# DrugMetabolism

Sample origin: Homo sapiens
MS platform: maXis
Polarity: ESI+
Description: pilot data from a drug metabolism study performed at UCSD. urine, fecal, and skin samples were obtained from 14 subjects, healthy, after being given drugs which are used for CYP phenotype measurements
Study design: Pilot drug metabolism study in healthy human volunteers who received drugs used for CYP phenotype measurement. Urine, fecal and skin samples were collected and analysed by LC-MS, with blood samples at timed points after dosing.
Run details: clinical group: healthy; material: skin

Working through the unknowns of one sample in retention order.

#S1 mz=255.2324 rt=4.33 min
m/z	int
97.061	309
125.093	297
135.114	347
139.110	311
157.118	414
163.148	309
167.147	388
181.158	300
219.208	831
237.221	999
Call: Tentatively the lipid FA 16:1 (C16H30O2, [M+H]+). Much of the strong signal is not assigned to this ion.

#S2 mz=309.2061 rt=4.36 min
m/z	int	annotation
137.093	60
165.088	57
193.121	999	C12H17O2+
194.126	168
209.118	62	C12H17O3+
263.200	69	C17H27O2+ (loss of CH2O2)
291.197	330	C18H27O3+ (loss of H2O)
292.203	65
293.209	88
309.207	101	precursor
Call: Tentatively the lipid FA 18:4;O2 (C18H28O4, [M+H]+). Estimated probability 0.51.

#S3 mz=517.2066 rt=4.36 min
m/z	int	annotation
105.030	44
149.058	999	C9H9O2+
150.060	87
193.085	203	C11H13O3+
307.119	91	C16H19O6+
308.123	27
351.143	60	C18H23O7+
352.156	21
515.298	52
515.366	49
Call: Tentative composition C27H33O10+. Estimated probability 0.90.
Ranked candidates for C27H32O10 [M+H]+: O=C(CCCC(=O)OCCOCCOC(=O)c1ccccc1)OCCOCCOC(=O)c1ccccc1 (in silico), p=0.15; CC(C)(C(=O)OCCOCCOC(=O)c1ccccc1)C(=O)OCCOCCOC(=O)c1ccccc1 (in silico), p=0.03; something else, p=0.82

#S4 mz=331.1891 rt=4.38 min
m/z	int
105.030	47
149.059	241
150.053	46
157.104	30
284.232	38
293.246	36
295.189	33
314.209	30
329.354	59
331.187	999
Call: Tentative composition C18H28NaO4+. A better scan would help confirm this.

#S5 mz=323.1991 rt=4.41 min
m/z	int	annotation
94.074	37
136.997	999
155.009	164	C3H8O5P+
193.061	140	C7H14O4P+
211.072	617	C7H16O5P+
249.128	62
267.132	181	C11H24O5P+ (loss of C4H8)
268.139	55
321.201	46
321.242	71
Call: Ion C15H32O5P+, likely [M+H]+ of C15H31O5P; structure open. A better scan would help confirm this. Estimated probability 0.74.

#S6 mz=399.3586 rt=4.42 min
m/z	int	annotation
296.294	999	C19H38NO+
297.299	171
397.260	23
399.359	173	precursor
Call: [M+H]+ of C23H46N2O3; probably pendecamaine, CCCCCCCCCCCCCCCC(=O)NCCC[N+](C)(C)CC(=O)[O-] or a near isomer. Estimated probability 0.80.
Ranked candidates for C23H46N2O3 [M+H]+: pendecamaine, CCCCCCCCCCCCCCCC(=O)NCCC[N+](C)(C)CC(=O)[O-], p=0.80; something else, p=0.20

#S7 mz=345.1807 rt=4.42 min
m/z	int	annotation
105.027	81
127.144	74
159.117	86	C12H15+
163.074	758	C10H11O2+
164.074	81
208.135	93
289.111	76
307.266	91
343.188	110
345.181	999	precursor
Call: Tentative composition C19H25N2O4+. Estimated probability 0.56.

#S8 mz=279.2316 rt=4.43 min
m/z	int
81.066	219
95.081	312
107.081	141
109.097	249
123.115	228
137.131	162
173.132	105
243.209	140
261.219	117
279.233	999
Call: Composition C18H31O2+; not identified further.

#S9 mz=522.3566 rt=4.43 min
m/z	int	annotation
125.093	42
184.072	999	C5H15NO4P+
185.074	47
485.327	53
487.342	38
489.356	42
519.288	73
519.328	131
520.299	45
522.354	249	precursor
Call: Tentative composition C26H53NO7P+. Estimated probability 0.80.

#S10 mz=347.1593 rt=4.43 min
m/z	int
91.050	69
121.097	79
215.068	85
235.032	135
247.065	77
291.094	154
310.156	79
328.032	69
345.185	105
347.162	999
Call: Tentative composition C14H29NaO6P+. A better scan would help confirm this.

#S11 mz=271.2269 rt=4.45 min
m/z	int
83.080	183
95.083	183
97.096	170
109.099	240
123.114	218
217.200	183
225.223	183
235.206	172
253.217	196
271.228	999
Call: Tentative composition C16H31O3+.

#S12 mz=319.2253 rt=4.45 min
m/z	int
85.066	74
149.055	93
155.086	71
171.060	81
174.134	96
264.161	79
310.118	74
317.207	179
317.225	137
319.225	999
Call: Tentative composition C20H31O3+. A better scan would help confirm this.

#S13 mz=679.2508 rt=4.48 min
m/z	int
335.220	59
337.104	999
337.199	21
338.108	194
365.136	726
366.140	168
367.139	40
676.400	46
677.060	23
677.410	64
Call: Candidate ion formulas, none certain: C40H39O10+ 0.19. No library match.

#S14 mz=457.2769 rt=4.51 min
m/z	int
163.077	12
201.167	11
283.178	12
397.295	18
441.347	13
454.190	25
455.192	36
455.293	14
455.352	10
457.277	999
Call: Tentative composition C22H42NaO8+. Another ion of the same compound would help confirm this.

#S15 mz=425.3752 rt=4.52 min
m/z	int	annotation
137.093	32
322.310	999	C21H40NO+
323.315	170
324.321	54
423.240	110
423.769	30
425.373	155	precursor
Call: [M+H]+ of C25H48N2O3; a weak lead is CCCCCCCCC=CCCCCCCCC(=O)NCCC[N+](C)(C)CC(=O)[O-] or something close to it. Estimated probability 0.66.
Ranked candidates for C25H48N2O3 [M+H]+: CCCCCCCCC=CCCCCCCCC(=O)NCCC[N+](C)(C)CC(=O)[O-], p=0.66; something else, p=0.34

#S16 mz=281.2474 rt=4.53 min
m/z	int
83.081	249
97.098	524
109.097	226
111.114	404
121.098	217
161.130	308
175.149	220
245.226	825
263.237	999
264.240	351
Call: Composition C18H33O2+; not identified further. A better scan would help confirm this. Much of the strong signal is not assigned to this ion.

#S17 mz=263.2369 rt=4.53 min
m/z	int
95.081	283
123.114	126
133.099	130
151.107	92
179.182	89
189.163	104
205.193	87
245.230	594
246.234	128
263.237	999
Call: Composition C18H31O+; not identified further.

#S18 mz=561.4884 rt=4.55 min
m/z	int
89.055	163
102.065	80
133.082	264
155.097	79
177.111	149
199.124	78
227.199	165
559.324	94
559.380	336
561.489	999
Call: Tentative composition C36H65O4+. A better scan would help confirm this.

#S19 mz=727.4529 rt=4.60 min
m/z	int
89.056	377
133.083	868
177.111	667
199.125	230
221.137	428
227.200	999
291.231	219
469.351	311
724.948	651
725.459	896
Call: Tentative composition C37H68NaO12+. This spectrum alone may not be enough to confirm it.

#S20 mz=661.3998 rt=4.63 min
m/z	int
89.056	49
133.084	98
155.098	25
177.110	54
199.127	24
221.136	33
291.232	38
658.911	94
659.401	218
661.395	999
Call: Tentative composition C30H61O15+.

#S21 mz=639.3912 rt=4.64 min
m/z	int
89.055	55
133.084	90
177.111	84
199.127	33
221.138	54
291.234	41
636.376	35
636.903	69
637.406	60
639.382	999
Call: No formula scored well. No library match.

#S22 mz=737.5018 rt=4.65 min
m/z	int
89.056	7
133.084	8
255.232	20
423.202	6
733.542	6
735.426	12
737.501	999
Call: Tentative composition C36H74NaO13+. A better scan would help confirm this.

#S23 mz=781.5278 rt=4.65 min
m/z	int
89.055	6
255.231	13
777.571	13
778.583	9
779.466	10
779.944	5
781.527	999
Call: Tentative composition C38H78NaO14+. Another ion of the same compound would help confirm this.

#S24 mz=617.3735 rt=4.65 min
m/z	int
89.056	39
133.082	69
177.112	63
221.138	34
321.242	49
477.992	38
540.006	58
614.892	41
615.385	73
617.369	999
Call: Tentative composition C28H57O14+. A better scan would help confirm this.

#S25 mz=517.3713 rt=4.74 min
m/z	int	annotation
89.055	8
133.084	7	C6H13O3+
177.111	11	C8H17O4+
515.369	7
517.371	999
Call: [M+Na]+ of C26H54O8; a weak lead is Dodecylheptaglycol, CCCCCCCCCCCCOCCOCCOCCOCCOCCOCCOCCO or something close to it. Estimated probability 0.59.
Ranked candidates for C26H54O8 [M+Na]+: Dodecylheptaglycol, CCCCCCCCCCCCOCCOCCOCCOCCOCCOCCOCCO, p=0.59; something else, p=0.41

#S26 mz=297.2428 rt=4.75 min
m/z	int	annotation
121.098	96
135.114	187
153.126	557	C10H17O+
183.137	234	C11H19O2+
233.226	128	C17H29+ (loss of CH2O2 + H2O)
251.237	315	C17H31O+ (loss of CH2O2)
261.220	161	C18H29O+ (loss of 2 H2O)
279.232	999	C18H31O2+ (loss of H2O)
280.235	207
297.242	127	precursor
Call: Ion C18H33O3+, likely [M+H]+ of C18H32O3; structure open. Estimated probability 0.85.

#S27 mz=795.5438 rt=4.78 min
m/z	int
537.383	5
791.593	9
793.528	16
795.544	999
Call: Tentative composition C39H80NaO14+. Another ion of the same compound would help confirm this.

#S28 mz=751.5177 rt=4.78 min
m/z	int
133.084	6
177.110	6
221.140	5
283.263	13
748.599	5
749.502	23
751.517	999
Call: Composition C37H76NaO13+; not identified further. Another ion of the same compound would help confirm this.

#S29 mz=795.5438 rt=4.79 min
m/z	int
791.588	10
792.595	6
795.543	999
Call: Tentative composition C39H80NaO14+. Another ion of the same compound would help confirm this.

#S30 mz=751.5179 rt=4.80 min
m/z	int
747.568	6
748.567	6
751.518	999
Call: Composition C37H76NaO13+; not identified further. Another ion of the same compound would help confirm this.

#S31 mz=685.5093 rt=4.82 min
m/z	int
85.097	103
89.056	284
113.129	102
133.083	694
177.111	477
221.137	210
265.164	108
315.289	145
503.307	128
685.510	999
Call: Composition C35H73O12+; not identified further.

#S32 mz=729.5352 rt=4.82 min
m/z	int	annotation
89.055	283
113.129	85
133.084	764	C6H13O3+
177.111	402	C8H17O4+
221.138	158	C10H21O5+
265.165	101	C12H25O6+
271.263	143	C17H35O2+
315.289	153	C19H39O3+
547.332	140	C24H51O13+
729.535	999	precursor
Call: [M+H]+ of C37H76O13; a weak lead is CCCCCCCCCCCCCOCCOCCOCCOCCOCCOCCOCCOCCOCCOCCOCCOCCO or something close to it. Estimated probability 0.51.
Ranked candidates for C37H76O13 [M+H]+: CCCCCCCCCCCCCOCCOCCOCCOCCOCCOCCOCCOCCOCCOCCOCCOCCO, p=0.36; CC(C)CCCCCCCCCCOCCOCCOCCOCCOCCOCCOCCOCCOCCOCCOCCOCCO, p=0.06; CCCCCCC(CCCCC)COCCOCCOCCOCCOCCOCCOCCOCCOCCOCCOCCOCCO, p=0.05; CCCCCCCC(CCCCC)OCCOCCOCCOCCOCCOCCOCCOCCOCCOCCOCCOCCO, p=0.04; something else, p=0.49

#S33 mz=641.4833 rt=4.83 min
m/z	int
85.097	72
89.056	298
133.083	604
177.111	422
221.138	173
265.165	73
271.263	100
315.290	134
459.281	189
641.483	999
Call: Composition C33H69O11+; not identified further.

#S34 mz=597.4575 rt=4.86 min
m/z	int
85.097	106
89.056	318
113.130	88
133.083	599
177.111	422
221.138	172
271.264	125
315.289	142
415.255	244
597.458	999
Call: Ion C31H65O10+, likely [M+H]+ of C31H64O10; structure open.
